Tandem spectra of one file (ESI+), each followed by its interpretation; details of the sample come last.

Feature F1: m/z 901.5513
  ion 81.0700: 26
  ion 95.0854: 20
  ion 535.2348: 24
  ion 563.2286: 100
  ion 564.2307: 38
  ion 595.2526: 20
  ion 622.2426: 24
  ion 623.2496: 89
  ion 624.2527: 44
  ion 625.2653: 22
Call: Tentative composition C55H73N4O7+. Observed at 7.0 min.
Chance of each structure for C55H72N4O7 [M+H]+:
  C=CC1=C(C)C2=NC1=CC1=NC(=C(CC)C1=CO)C=c1[nH]c3c(c1C)C(=O)C(O)(C(=O)OC)C=3C1=NC(=C2)C(C)C1CCC(=O)OCC=C(C)CCCC(C)CCCC(C)CCCC(C)C: 26%
  not listed: 74%
Peak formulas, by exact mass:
  625.2653: C35H37N4O7+
  623.2496: C35H35N4O7+
  622.2426: C35H34N4O7+•
  595.2526: C34H35N4O6+
  563.2286: C33H31N4O5+
  535.2348: C32H31N4O4+
  95.0854: C7H11+
  81.0700: C6H9+

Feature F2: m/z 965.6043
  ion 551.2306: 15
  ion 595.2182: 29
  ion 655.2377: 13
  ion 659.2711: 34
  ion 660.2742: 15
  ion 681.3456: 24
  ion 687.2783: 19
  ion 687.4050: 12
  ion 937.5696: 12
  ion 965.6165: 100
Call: Tentative composition C51H91NaO13P+. This scan alone may not settle the call. Observed at 7.0 min.

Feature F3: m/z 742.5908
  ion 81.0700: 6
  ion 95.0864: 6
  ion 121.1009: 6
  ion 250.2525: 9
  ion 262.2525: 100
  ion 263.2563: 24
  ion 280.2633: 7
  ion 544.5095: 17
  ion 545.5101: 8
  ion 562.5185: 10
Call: Fragments with one fitting formula: 81.0700 C6H9+. No formula scored well. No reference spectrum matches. Observed at 7.0 min.

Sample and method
Source: Zea mays
Mass spectrometer: Q-Exactive
Study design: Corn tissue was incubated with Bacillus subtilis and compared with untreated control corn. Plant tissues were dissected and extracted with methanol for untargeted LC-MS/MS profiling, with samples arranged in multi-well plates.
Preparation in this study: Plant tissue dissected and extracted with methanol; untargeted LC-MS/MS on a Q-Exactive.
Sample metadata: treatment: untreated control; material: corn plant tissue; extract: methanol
Project: Corn-Bacillus Interaction V
Keywords: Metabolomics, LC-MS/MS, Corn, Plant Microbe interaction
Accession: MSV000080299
